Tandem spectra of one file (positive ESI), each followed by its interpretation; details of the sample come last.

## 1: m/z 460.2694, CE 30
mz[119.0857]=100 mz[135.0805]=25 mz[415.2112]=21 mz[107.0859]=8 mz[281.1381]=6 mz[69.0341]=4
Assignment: Small ions: 135.0805 C9H11O+, 119.0857 C9H11+, 107.0859 C8H11+.

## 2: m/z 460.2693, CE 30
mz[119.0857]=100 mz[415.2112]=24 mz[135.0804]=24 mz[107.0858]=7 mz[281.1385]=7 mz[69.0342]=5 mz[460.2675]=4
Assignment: Formula candidates: C26H38NO6+ 0.68. Under C26H38NO6+: main product ions: 281.1385 C15H21O5+, 135.0804 C9H11O+, 119.0857 C9H11+, 107.0858 C8H11+, 69.0342 C4H5O+.

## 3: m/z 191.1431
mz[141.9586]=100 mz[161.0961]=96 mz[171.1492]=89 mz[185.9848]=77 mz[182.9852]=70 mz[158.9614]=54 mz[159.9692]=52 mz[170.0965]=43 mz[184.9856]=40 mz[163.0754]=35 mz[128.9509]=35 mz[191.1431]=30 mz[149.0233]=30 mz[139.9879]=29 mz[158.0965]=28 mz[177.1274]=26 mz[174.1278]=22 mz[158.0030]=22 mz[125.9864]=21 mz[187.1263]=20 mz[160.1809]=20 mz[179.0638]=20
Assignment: Ion formula C13H19O+; adduct and structure open. This scan alone may not settle the call. Some main peaks are unassigned, so the spectrum may be mixed.

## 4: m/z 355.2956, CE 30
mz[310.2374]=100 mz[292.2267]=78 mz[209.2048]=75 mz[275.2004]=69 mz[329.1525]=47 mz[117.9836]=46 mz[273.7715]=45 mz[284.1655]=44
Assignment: Best ion formula, uncertain: C20H39N2O3+. Some main peaks are unassigned, so the spectrum may be mixed.

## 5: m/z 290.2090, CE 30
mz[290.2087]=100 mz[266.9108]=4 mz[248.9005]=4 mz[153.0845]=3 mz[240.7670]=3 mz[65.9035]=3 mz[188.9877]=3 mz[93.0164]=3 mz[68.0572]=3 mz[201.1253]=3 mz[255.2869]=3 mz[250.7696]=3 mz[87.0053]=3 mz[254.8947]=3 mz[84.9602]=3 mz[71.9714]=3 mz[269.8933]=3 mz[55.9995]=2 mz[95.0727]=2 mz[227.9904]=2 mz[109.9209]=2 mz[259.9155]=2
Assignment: Ion formula C16H29NNaO2+; adduct and structure open. This ion alone may not settle the call.

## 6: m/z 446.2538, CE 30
mz[119.0857]=100 [C9H11+] mz[135.0805]=31 [C9H11O+] mz[415.2110]=17 mz[107.0858]=13 [C8H11+] mz[281.1379]=7 mz[69.0341]=5 [C4H5O+]
Assignment: C25H36NO6+; most likely C25H32O6 as [M+NH4]+. No structure assigned.
Chance of each structure for C25H32O6 [M+NH4]+: Cc1ccc(C2OC(C(O)CO)C3OC(c4ccc(C)c(C)c4)OC(C)C3O2)cc1C (0.13) | Cc1ccc(C2OC3COC(c4ccc(C(C)C)cc4)OC3C(C(O)CO)O2)cc1C (0.09) | Cc1ccc(C2OCC3OC(c4ccc(C(C)C)cc4)OC(C(O)CO)C3O2)cc1C (0.05) | none of these (0.73)

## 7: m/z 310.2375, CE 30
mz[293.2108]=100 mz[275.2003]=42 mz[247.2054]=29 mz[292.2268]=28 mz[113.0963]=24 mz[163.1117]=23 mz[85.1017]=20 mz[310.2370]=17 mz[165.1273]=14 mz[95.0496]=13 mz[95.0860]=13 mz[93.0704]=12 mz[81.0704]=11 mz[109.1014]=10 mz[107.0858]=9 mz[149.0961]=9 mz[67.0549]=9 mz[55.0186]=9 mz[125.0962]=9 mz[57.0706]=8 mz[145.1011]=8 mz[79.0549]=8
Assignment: Ion formula C18H32NO3+; adduct and structure open.

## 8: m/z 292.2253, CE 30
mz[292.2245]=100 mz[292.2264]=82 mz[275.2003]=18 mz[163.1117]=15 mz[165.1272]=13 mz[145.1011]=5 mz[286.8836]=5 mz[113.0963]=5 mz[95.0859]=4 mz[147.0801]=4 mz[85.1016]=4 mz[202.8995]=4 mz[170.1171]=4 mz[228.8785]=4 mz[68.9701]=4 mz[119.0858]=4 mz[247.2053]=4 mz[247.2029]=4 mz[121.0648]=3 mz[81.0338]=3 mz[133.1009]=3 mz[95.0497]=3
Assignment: Neutral losses: NH3 to 275.2003, CH3NO to 247.2053. Small ions: 121.0648 C8H9O+, 113.0963 C7H13O+, 95.0859 C7H11+, 85.1016 C6H13+, 81.0338 C5H5O+.

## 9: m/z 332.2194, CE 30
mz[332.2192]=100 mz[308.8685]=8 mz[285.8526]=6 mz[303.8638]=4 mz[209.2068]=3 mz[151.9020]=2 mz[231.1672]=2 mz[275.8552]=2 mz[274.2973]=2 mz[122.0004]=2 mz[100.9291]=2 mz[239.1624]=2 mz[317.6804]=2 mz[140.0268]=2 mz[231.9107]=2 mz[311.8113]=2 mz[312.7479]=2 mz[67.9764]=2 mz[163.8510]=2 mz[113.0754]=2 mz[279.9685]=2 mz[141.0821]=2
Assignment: Ion formula C18H31NNaO3+; adduct and structure open. This ion alone may not settle the call.

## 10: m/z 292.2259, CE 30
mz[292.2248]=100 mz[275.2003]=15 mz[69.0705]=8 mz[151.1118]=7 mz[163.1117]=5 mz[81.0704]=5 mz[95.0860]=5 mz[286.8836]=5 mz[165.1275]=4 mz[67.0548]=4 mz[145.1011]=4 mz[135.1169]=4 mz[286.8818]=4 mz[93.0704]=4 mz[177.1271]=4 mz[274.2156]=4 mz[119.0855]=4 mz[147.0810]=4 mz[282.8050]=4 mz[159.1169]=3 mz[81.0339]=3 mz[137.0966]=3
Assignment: Neutral losses: NH3 to 275.2003, H2O to 274.2156. Small ions: 165.1275 C11H17O+, 159.1169 C12H15+, 151.1118 C10H15O+, 137.0966 C9H13O+, 135.1169 C10H15+, 119.0855 C9H11+, 95.0860 C7H11+, 93.0704 C7H9+, 81.0704 C6H9+, 81.0339 C5H5O+, 69.0705 C5H9+, 67.0548 C5H7+.

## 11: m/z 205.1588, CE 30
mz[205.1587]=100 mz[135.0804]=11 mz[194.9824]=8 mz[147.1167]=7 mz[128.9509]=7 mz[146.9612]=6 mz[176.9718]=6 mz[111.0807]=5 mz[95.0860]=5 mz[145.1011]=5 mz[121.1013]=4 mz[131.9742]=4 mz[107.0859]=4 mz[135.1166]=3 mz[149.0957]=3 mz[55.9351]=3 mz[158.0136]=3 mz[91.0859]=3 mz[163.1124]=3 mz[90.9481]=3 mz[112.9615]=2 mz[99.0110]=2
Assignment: Ion formula C14H21O+; adduct and structure open.

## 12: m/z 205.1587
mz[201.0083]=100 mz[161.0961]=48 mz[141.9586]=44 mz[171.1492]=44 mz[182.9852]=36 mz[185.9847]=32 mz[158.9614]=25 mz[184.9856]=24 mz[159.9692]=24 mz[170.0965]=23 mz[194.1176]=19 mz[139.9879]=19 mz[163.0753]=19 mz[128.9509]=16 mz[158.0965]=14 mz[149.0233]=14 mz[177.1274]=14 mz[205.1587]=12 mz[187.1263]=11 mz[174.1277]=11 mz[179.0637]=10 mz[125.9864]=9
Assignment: Best ion formula, uncertain: C14H21O+. This scan alone may not settle the call. Some main peaks are unassigned, so the spectrum may be mixed.

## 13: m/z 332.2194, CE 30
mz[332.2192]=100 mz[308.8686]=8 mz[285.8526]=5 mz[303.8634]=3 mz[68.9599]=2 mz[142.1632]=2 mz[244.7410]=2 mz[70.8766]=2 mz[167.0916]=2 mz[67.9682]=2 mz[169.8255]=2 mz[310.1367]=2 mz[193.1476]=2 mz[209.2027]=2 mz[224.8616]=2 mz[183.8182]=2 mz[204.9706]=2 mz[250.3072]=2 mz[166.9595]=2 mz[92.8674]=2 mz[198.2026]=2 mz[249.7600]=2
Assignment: Ion formula C18H31NNaO3+; adduct and structure open. This ion alone may not settle the call.

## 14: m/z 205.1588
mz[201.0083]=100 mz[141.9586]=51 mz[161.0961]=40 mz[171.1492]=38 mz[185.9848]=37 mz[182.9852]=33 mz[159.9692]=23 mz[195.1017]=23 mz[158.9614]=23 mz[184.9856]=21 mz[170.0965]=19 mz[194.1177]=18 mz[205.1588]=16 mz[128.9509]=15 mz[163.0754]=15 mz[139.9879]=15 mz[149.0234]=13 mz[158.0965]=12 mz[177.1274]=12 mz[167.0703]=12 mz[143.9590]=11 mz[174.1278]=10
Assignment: Ion formula C14H21O+; adduct and structure open. This scan alone may not settle the call. Some main peaks are unassigned, so the spectrum may be mixed.

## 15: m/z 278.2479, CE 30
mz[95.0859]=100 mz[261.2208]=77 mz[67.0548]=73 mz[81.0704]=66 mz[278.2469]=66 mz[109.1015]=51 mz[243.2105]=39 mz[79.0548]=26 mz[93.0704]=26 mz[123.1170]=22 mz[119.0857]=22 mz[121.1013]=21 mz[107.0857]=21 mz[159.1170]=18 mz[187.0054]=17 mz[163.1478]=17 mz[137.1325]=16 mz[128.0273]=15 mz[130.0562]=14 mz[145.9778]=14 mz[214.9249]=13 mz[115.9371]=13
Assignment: Neutral losses: H2O + NH3 to 243.2105. Small ions: 137.1325 C10H17+, 123.1170 C9H15+, 121.1013 C9H13+, 119.0857 C9H11+, 109.1015 C8H13+, 107.0857 C8H11+, 95.0859 C7H11+, 93.0704 C7H9+, 81.0704 C6H9+, 79.0548 C6H7+, 67.0548 C5H7+.

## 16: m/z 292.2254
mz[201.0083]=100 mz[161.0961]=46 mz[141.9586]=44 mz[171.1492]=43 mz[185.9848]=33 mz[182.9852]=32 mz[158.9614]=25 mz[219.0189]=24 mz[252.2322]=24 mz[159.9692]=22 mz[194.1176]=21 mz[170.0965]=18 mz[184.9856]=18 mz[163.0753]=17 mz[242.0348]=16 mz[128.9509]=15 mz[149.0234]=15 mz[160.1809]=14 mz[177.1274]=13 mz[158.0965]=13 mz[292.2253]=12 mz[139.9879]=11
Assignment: Small ions: 160.1809 C8H22N3+.

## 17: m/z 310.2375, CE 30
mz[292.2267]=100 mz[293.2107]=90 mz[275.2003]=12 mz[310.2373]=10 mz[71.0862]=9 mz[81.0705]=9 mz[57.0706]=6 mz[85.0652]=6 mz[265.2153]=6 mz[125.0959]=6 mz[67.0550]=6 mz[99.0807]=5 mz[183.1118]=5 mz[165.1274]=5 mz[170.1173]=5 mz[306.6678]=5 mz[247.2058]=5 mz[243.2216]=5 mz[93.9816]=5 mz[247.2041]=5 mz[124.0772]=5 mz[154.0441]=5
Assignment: Ion formula C18H32NO3+; adduct and structure open.

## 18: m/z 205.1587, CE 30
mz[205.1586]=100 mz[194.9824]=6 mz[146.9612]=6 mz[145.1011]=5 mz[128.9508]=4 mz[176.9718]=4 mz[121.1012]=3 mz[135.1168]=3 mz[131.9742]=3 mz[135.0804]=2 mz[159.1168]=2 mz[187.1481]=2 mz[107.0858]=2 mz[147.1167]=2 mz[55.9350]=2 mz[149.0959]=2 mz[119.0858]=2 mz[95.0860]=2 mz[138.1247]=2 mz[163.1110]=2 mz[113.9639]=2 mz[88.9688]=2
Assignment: Best ion formula, uncertain: C14H21O+.

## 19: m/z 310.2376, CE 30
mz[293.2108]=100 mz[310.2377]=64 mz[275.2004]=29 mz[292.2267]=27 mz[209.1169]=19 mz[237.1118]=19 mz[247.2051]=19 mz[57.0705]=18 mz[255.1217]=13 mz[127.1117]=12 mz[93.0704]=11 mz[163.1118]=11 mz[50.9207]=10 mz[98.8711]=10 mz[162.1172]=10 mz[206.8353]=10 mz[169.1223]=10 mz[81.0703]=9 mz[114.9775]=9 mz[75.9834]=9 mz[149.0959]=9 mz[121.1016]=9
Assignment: Ion formula C18H32NO3+; adduct and structure open.

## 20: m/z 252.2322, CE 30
mz[217.1950]=100 [C16H25+ (loss of H2O + NH3)] mz[95.0860]=95 [C7H11+] mz[81.0705]=84 [C6H9+] mz[252.2320]=81 [C16H30NO+ precursor] mz[235.2054]=75 [C16H27O+ (loss of NH3)] mz[109.1014]=54 [C8H13+] mz[69.0705]=52 [C5H9+] mz[67.0549]=51 [C5H7+] mz[55.0550]=36 [C4H7+] mz[83.0861]=36 [C6H11+] mz[133.1012]=32 [C10H13+] mz[97.1016]=28 [C7H13+] mz[57.0706]=27 [C4H9+] mz[151.1481]=26 [C11H19+] mz[137.1325]=26 [C10H17+] mz[135.1169]=25 [C10H15+] mz[123.1170]=25 [C9H15+] mz[121.1013]=23 [C9H13+] mz[100.0762]=23 [C5H10NO+] mz[161.1323]=22 mz[147.1167]=22 mz[119.0857]=21 [C9H11+]
Assignment: A weak lead: FA 16:2 amide, C16H29NO, [M+H]+.

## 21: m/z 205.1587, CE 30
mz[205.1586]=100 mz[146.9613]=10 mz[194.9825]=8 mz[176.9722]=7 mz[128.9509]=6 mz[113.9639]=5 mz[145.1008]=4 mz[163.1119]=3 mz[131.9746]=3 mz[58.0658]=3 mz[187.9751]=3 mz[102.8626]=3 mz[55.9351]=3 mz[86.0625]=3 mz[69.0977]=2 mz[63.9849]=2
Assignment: Best ion formula, uncertain: C14H21O+. This scan alone may not settle the call.

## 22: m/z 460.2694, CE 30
mz[119.0857]=100 [C9H11+] mz[135.0804]=38 [C9H11O+] mz[415.2108]=19 mz[281.1380]=11 mz[107.0858]=10 [C8H11+] mz[209.2051]=8 mz[209.2028]=6 mz[460.2681]=5 [C26H38NO6+ precursor] mz[68.9650]=5 mz[209.2085]=5 mz[209.1985]=5 mz[68.9664]=4 mz[340.6671]=4 mz[460.2651]=4 mz[340.8480]=4 mz[301.2040]=4 mz[173.9264]=4 mz[445.2728]=4 mz[358.1780]=4 mz[215.7473]=4 mz[249.7855]=4 mz[110.8917]=4
Assignment: Best ion formula, uncertain: C26H38NO6+.
